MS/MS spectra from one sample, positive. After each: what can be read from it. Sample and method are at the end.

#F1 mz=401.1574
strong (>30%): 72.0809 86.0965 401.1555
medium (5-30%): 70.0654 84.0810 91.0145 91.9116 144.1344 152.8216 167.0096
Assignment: By mass alone: 86.0965 C5H12N+, 84.0810 C5H10N+, 72.0809 C4H10N+, 70.0654 C4H8N+. Formula: undetermined. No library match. tR 182 s.

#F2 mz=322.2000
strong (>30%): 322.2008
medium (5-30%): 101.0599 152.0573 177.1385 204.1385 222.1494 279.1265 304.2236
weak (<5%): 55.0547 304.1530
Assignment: Best ion formula, uncertain: C18H28NO4+. tR 178 s.
Peak formulas, by exact mass: 55.0547: C4H7+; 101.0599: C5H9O2+; 204.1385: C13H18NO+; 222.1494: C13H20NO2+; 322.2008: C18H28NO4+ precursor

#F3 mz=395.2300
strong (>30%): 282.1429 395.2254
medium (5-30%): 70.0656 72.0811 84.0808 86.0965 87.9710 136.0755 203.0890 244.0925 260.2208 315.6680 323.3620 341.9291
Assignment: By mass alone: 136.0755 C8H10NO+, 86.0965 C5H12N+, 84.0808 C5H10N+, 72.0811 C4H10N+, 70.0656 C4H8N+. Formula: undetermined. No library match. tR 168 s.

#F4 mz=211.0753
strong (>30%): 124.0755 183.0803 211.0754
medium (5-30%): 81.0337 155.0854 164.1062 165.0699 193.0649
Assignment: The ion is C14H11O2+. tR 180 s.
Peak formulas, by exact mass: 81.0337: C5H5O+; 155.0854: C12H11+ (loss of C2O2); 165.0699: C13H9+ (loss of CH2O2); 183.0803: C13H11O+ (loss of CO); 193.0649: C14H9O+ (loss of H2O); 211.0754: C14H11O2+ precursor

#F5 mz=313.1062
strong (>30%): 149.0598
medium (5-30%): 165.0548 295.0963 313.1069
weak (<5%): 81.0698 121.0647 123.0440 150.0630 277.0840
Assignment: Ion C18H17O5+, likely [M+H]+ of C18H16O5; structure open. tR 179 s.
Peak formulas, by exact mass: 149.0598: C9H9O2+; 165.0548: C9H9O3+; 295.0963: C18H15O4+ (loss of H2O); 313.1069: C18H17O5+ precursor

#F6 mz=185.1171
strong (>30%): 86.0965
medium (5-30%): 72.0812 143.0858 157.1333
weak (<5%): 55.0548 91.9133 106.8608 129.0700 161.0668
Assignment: Formula: undetermined. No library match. tR 182 s.

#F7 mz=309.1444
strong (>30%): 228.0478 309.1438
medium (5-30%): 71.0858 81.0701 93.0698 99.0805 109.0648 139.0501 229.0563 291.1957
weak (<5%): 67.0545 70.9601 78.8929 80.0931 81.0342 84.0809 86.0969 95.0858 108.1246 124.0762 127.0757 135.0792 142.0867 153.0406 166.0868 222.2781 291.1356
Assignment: Best ion formula, uncertain: C15H21N2O5+. The call may need more than this one scan. tR 188 s.

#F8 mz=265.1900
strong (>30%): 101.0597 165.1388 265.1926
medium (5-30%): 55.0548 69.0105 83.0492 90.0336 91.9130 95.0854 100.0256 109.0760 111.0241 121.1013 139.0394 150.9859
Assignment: Best ion formula, uncertain: C15H25N2O2+. tR 185 s.
Peak formulas, by exact mass: 55.0548: C4H7+; 83.0492: C5H7O+; 90.0336: C6H4N+; 95.0854: C7H11+; 101.0597: C5H9O2+; 109.0760: C6H9N2+; 121.1013: C9H13+; 165.1388: C10H17N2+; 265.1926: C15H25N2O2+ precursor

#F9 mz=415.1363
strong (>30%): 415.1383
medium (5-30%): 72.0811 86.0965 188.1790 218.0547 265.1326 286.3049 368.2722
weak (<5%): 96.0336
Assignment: By mass alone: 86.0965 C5H12N+, 72.0811 C4H10N+. Formula: undetermined. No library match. tR 184 s.

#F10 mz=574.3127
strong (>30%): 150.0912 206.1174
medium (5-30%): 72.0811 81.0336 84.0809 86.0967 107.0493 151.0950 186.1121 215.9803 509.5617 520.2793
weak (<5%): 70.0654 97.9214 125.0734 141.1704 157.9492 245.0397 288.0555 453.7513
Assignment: By mass alone: 150.0912 C9H12NO+, 107.0493 C7H7O+, 86.0967 C5H12N+, 84.0809 C5H10N+, 81.0336 C5H5O+, 72.0811 C4H10N+. Candidate ion formulas, none certain: C31H48N3O3S2+, score 0.19. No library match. tR 168 s.

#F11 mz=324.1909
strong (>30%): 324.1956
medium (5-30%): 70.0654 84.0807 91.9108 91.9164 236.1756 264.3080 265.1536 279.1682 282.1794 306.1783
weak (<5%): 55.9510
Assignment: Candidate ion formulas, none certain: C16H26N3O4+, score 0.84. The first would be C16H25N3O4 as [M+H]+. Under C16H26N3O4+: fragment formulas: 265.1536 C14H21N2O3+, 236.1756 C13H22N3O+, 84.0807 C5H10N+, 70.0654 C4H8N+. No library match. tR 169 s.

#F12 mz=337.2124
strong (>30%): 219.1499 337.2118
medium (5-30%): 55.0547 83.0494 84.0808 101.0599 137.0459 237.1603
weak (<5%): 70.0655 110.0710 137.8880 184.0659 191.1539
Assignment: Best ion formula, uncertain: C18H29N2O4+. The call may need more than this one scan. tR 181 s.
Peak formulas, by exact mass: 55.0547: C4H7+; 70.0655: C4H8N+; 83.0494: C5H7O+; 84.0808: C5H10N+; 101.0599: C5H9O2+; 191.1539: C12H19N2+; 219.1499: C13H19N2O+; 237.1603: C13H21N2O2+; 337.2118: C18H29N2O4+ precursor

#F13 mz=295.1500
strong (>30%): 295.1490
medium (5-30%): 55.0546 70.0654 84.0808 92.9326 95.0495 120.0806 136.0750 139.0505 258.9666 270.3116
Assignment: By mass alone: 95.0495 C6H7O+, 84.0808 C5H10N+, 70.0654 C4H8N+, 55.0546 C4H7+. Formula: undetermined. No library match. tR 182 s.

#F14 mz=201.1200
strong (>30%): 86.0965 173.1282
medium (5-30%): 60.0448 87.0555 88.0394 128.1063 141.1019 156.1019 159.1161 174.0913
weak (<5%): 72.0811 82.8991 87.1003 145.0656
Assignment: By mass alone: 86.0965 C5H12N+, 60.0448 C2H6NO+. Formula: undetermined. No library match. tR 180 s.

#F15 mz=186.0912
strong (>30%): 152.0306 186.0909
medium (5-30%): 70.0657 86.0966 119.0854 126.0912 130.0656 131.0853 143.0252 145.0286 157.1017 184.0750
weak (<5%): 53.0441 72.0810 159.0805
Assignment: Best ion formula, uncertain: C12H12NO+. A better scan would help confirm this. tR 180 s.

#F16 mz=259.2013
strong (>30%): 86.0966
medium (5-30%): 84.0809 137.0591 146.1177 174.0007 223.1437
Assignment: Tentatively Leu-leu-ome, COC(=O)C(CC(C)C)NC(=O)C(N)CC(C)C or a related isomer (C13H26N2O3, [M+H]+). Likely class: Carboxylic acids and derivatives. tR 185 s.
Chance of each structure for C13H26N2O3 [M+H]+: Leu-leu-ome, COC(=O)C(CC(C)C)NC(=O)C(N)CC(C)C (0.51); other (0.49)
Peak formulas, by exact mass: 84.0809: C5H10N+; 86.0966: C5H12N+; 137.0591: C8H9O2+; 146.1177: C7H16NO2+

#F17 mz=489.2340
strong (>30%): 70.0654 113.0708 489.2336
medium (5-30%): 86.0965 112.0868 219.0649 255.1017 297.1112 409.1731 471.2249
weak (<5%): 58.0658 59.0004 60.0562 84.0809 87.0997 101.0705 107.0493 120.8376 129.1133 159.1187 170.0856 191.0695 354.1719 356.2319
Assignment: Best ion formula, uncertain: C24H33N4O7+. A better scan would help confirm this. tR 168 s.
Peak formulas, by exact mass: 70.0654: C4H8N+; 86.0965: C5H12N+; 112.0868: C5H10N3+; 113.0708: C5H9N2O+; 219.0649: C12H11O4+; 255.1017: C16H15O3+; 297.1112: C18H17O4+; 409.1731: C18H25N4O7+ (loss of C6H8); 471.2249: C24H31N4O6+ (loss of H2O); 489.2336: C24H33N4O7+ precursor

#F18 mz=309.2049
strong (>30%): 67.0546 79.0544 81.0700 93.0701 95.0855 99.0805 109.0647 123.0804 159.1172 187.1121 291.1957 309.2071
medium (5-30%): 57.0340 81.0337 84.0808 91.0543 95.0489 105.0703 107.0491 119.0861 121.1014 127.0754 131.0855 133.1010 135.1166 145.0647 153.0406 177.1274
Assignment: Precursor loses H2O to 291.1957. By mass alone: 159.1172 C12H15+, 135.1166 C10H15+, 133.1010 C10H13+, 131.0855 C10H11+, 127.0754 C7H11O2+, 123.0804 C8H11O+, 121.1014 C9H13+, 119.0861 C9H11+, 109.0647 C7H9O+, 107.0491 C7H7O+, 105.0703 C8H9+, 99.0805 C6H11O+, 95.0855 C7H11+, 93.0701 C7H9+, 91.0543 C7H7+, 84.0808 C5H10N+, 81.0700 C6H9+, 81.0337 C5H5O+, 79.0544 C6H7+, 67.0546 C5H7+, 57.0340 C3H5O+. Formula: undetermined. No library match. tR 183 s.

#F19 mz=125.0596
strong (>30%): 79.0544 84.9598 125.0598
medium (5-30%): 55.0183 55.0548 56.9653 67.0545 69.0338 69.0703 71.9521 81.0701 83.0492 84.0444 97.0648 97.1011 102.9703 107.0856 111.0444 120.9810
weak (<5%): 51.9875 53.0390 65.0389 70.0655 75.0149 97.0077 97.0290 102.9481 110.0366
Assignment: Ion C7H9O2+, likely [M+H]+ of C7H8O2; structure open. tR 166 s.

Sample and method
Organism or sample type: Mus musculus
Instrument: Q Exactive
Treatment: vehicle (borate-buffered saline)
Method: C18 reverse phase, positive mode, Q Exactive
Setting: chronic disruption of rhythms
Strain: C57BL/6N
Material: feces
Latitude and longitude as deposited: 40.10 N, 107.25 W
Social defeat: SD
Time: day 48
Study: ONR Primary - Stool
Tags: GNPS, stool, sleep, metabolomics
